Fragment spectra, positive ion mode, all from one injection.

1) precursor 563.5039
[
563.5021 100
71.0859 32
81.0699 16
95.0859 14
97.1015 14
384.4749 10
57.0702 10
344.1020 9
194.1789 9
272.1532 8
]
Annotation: Tentative composition C36H67O4+. Estimated probability 0.65.
Assigned peaks: 57.0702: C4H9+; 71.0859: C5H11+; 81.0699: C6H9+; 95.0859: C7H11+; 97.1015: C7H13+; 563.5021: C36H67O4+ (precursor)

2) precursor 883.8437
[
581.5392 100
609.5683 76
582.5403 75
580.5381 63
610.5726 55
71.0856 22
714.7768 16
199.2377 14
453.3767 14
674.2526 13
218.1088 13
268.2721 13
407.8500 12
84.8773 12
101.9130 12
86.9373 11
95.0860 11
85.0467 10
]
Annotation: Fragments with one fitting formula: 95.0860 C7H11+, 71.0856 C5H11+. Formula: undetermined. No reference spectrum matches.

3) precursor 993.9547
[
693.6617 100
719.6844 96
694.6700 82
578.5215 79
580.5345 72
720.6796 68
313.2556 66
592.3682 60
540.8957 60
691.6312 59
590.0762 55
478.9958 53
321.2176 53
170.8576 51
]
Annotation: Tentative composition C62H125N2O6+. Another ion of the same compound would help confirm this.

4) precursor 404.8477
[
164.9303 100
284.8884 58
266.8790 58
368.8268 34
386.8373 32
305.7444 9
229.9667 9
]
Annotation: Likely inorganic or metal-containing ion. Estimated probability 0.80.

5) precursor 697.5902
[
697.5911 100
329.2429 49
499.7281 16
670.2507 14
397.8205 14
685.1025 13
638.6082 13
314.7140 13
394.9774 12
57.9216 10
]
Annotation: Likely inorganic or metal-containing ion. Estimated probability 0.65.

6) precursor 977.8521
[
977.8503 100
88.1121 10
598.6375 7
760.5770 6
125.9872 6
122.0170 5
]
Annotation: The ion is C62H114NaO6+. Another ion of the same compound would help confirm this.

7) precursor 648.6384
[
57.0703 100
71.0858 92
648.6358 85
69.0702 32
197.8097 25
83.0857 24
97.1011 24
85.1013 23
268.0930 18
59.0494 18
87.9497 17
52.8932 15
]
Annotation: Fragments with one fitting formula: 97.1011 C7H13+, 85.1013 C6H13+, 83.0857 C6H11+, 71.0858 C5H11+, 69.0702 C5H9+, 59.0494 C3H7O+, 57.0703 C4H9+. Formula: undetermined. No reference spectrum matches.

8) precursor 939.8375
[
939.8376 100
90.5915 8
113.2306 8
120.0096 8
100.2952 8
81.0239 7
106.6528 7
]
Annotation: The ion is C59H112NaO6+. Another ion of the same compound would help confirm this.

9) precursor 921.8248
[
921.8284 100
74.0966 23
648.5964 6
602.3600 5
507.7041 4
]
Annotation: Tentative composition C59H110NaO5+. Another ion of the same compound would help confirm this.

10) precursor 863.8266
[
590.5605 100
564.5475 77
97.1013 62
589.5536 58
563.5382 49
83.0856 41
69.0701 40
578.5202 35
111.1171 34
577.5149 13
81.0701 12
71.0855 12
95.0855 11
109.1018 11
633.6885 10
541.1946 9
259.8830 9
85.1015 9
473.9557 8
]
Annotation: The ion is C55H108NO5+. Likely class: Glycerolipids. What was isolated is the M+1 isotope of that ion. Estimated probability 0.97.

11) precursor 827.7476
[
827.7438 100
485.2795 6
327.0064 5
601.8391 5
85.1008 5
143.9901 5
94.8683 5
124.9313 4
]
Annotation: Tentative composition C52H100NaO5+. Another ion of the same compound would help confirm this.

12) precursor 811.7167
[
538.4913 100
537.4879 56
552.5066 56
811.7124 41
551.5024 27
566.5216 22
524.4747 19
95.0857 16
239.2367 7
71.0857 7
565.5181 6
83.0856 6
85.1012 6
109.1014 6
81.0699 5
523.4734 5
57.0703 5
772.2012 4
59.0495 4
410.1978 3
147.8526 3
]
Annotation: The ion is C51H96NaO5+. Another ion of the same compound would help confirm this.

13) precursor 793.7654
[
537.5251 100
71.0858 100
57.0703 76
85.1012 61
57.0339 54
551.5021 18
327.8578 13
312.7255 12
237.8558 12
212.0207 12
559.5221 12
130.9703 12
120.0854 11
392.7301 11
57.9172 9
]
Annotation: C51H101O5+; most likely C51H100O5 as [M+H]+. No structure assigned. Likely class: Glycerolipids. Estimated probability 0.90.
Assigned peaks: 57.0339: C3H5O+; 57.0703: C4H9+; 71.0858: C5H11+; 85.1012: C6H13+; 537.5251: C35H69O3+; 551.5021: C35H67O4+

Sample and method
Sample origin: Homo sapiens
Instrument: Thermo Q Exactive Orbitrap
Sample: genotype: wild type control; material: prostate cancer cells; strain: 22Rv1; extract: butanol-methanol 1:1; condition: 22rv1_CTL; chromatography: Reversed phase; Acquity CSH C18 (100 x 2.1mm, 1.7um)
Data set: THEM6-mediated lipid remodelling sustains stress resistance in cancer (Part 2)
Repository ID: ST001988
